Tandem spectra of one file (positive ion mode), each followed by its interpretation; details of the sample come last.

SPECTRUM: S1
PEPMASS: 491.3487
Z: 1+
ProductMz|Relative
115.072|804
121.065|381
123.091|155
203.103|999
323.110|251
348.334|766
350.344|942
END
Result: Small ions: 123.091 C7H11N2+, 121.065 C8H9O+. RT 3.8 min.

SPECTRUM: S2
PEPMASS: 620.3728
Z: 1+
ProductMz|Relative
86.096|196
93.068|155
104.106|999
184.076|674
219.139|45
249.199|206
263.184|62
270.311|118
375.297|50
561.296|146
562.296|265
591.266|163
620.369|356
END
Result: Best ion formula, uncertain: C32H56NNaO7P+. This scan alone may not settle the call. RT 3.9 min.

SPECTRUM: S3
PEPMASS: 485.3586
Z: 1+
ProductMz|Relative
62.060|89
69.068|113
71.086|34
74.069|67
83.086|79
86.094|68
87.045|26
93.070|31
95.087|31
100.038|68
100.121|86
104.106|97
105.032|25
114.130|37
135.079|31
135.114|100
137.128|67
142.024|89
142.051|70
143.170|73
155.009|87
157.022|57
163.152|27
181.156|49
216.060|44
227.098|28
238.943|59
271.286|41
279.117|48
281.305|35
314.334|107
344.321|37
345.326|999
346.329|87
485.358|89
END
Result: Small ions: 142.051 C6H8NO3+, 104.106 C5H14NO+, 83.086 C6H11+, 62.060 C2H8NO+. RT 3.9 min.

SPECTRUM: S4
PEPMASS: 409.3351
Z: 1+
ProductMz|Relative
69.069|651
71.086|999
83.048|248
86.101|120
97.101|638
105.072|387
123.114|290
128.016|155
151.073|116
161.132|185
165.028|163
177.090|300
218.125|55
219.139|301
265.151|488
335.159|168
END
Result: Best ion formula, uncertain: C25H45O4+. (p = 0.72). RT 4.0 min.
Structure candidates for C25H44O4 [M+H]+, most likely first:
- 4,5,6-trihydroxy-6-[(Z)-nonadec-10-enyl]cyclohex-2-en-1-one, CCCCCCCCC=CCCCCCCCCCC1(O)C(=O)C=CC(O)C1O 10%
- CCC(COC(=O)C1CCC(C)CC1)CC(CC)COC(=O)C1CCC(C)CC1 3%
- other 87%
Peaks:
- 69.069 C5H9+
- 71.086 C5H11+
- 97.101 C7H13+
- 161.132 C12H17+
- 219.139 C14H19O2+

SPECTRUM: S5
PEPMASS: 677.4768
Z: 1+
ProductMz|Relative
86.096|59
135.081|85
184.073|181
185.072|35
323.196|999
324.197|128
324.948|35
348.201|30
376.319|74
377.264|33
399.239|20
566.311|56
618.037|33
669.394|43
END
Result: Small ions: 135.081 C9H11O+, 86.096 C5H12N+. RT 4.0 min.

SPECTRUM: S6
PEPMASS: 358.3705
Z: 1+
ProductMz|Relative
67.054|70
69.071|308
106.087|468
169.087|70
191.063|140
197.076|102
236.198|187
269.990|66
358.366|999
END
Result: Best ion formula, uncertain: C22H48NO2+. (p = 0.66). RT 4.1 min.
Structure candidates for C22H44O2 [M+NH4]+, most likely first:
- behenic-acid, CCCCCCCCCCCCCCCCCCCCCC(=O)O 30%
- other 70%
Peaks:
- 67.054 C5H7+
- 69.071 C5H9+
- 106.087 C4H12NO2+
- 358.366 precursor

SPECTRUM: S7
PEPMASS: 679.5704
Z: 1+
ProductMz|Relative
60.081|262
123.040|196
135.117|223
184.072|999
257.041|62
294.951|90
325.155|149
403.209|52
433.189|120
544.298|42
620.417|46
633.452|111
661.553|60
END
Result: Small ions: 135.117 C10H15+, 60.081 C3H10N+. RT 4.1 min.

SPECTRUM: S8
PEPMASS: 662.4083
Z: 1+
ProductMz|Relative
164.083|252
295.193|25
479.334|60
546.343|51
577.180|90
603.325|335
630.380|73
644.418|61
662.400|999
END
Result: Ranked ion formulas (unconfirmed): C33H61NO10P+ 0.11. RT 4.1 min.

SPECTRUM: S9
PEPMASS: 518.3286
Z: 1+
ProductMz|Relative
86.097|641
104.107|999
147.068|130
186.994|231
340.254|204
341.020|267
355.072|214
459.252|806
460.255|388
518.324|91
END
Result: Likely the lipid LPC 16:0 (C24H50NO7P, [M+Na]+). (p = 0.71). RT 4.3 min.
Peaks:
- 86.097 C5H12N+
- 104.107 C5H14NO+
- 147.068 C9H9NO+•
- 518.324 precursor

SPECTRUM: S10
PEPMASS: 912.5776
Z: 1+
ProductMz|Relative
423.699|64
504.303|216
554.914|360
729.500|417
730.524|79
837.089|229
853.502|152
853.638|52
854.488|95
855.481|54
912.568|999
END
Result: Best ion formula, uncertain: C50H84NNaO10P+. (p = 0.54). RT 4.4 min.
Structure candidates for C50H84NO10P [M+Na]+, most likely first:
- CCCCCC(=O)C=CC=CCC=CCC=CCCCC(=O)OCC(COP(=O)([O-])OCC[N+](C)(C)C)OC(=O)CCCCCCCCCCc1oc(CCCCC)c(C)c1C 10%
- CCCCCc1oc(CCCCCCCCCCC(=O)OCC(COP(=O)([O-])OCC[N+](C)(C)C)OC(=O)CCCC=CCC=CCC=CCC=CC=CC(O)CC)c(C)c1C 5%
- CCC=CCC=CCC(O)C=CC=CCC=CCCCC(=O)OCC(COP(=O)([O-])OCC[N+](C)(C)C)OC(=O)CCCCCCCCCCc1oc(CCCCC)c(C)c1C 3%
- other 82%
Peaks:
- 853.502 C47H75NaO10P+ (loss of C3H9N)
- 854.488 C46H74NNaO10P+ (loss of C4H10)
- 912.568 precursor

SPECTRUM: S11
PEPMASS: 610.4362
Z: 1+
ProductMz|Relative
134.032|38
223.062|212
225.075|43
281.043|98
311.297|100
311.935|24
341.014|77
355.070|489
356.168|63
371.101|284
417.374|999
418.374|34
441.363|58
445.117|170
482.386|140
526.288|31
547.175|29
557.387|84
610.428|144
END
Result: Best ion formula, uncertain: C34H60NO8+. This scan alone may not settle the call. (p = 0.69). RT 4.5 min.
Peaks:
- 223.062 C14H9NO2+•
- 225.075 C11H13O5+
- 356.168 C17H26NO7+
- 417.374 C28H49O2+
- 482.386 C28H52NO5+
- 610.428 precursor

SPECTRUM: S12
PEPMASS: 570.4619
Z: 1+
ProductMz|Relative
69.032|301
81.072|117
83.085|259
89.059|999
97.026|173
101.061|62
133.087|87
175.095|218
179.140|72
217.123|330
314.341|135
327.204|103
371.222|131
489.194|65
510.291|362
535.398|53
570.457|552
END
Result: Small ions: 133.087 C6H13O3+, 89.059 C4H9O2+, 83.085 C6H11+. Commonly read as 89.059 (polyethylene glycol unit), though other structures fit. RT 4.6 min.

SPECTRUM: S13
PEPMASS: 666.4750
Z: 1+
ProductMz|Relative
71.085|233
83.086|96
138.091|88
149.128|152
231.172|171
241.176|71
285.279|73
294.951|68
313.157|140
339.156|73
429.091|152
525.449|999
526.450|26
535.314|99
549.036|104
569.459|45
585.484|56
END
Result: Best ion formula, uncertain: C34H69NO9P+. (p = 0.68). RT 4.6 min.
Peaks:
- 71.085 C5H11+
- 83.086 C6H11+
- 138.091 C8H12NO+
- 285.279 C18H37O2+
- 339.156 C14H28O7P+
- 525.449 C32H61O5+

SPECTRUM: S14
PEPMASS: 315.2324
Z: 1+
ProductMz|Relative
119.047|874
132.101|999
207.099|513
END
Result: Best ion formula, uncertain: C19H32NaO2+. This ion alone may not settle the call. RT 4.6 min.

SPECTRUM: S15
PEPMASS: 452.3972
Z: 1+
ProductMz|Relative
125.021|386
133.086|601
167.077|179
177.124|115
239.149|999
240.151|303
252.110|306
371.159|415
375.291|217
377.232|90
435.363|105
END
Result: Best ion formula, uncertain: C24H54NO6+. RT 4.7 min.

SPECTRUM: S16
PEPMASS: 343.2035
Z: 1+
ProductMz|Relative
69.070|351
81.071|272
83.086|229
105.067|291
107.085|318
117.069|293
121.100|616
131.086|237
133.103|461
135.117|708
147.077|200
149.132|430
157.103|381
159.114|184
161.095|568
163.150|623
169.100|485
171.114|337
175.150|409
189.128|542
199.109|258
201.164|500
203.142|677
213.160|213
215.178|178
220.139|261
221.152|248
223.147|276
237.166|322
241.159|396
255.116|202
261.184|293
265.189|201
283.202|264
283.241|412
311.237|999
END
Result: Small ions: 149.132 C11H17+, 135.117 C10H15+, 131.086 C10H11+, 107.085 C8H11+, 83.086 C6H11+, 81.071 C6H9+, 69.070 C5H9+. RT 4.8 min.

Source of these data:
MS platform: 6560 Q-TOF LC/MS
Study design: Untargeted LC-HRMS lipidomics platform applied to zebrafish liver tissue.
Sample metadata: run type: pooled QC
Data set: Lipidomics of zebrafish liver tissues
Accession: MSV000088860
